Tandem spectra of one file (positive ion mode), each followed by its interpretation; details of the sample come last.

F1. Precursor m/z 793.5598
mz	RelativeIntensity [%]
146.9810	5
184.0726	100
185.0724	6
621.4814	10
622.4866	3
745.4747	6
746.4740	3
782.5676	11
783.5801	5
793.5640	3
Ion formula probably C45H79NO8P+. Retention 9.9 min.

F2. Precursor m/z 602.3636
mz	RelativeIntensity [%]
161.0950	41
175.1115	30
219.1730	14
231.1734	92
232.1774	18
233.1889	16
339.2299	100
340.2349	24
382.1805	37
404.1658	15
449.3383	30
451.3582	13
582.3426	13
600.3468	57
Formula candidates: C32H53NNaO8+ 0.13. Retention 8.7 min.

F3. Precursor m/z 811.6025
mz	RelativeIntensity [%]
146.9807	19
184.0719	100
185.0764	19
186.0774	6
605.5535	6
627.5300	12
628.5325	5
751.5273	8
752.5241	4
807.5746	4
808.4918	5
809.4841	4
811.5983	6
Likely the lipid PC 38:4 (C46H84NO8P, [M+H]+). The selected precursor is its M+1 isotope peak. (p = 0.90). Retention 9.2 min.

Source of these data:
Source given for the study: animalia
Acquired on: maXis
Preparation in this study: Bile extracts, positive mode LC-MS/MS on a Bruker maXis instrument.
Material: bile
Method: positive mode LC-MS/MS, maXis
Dataset: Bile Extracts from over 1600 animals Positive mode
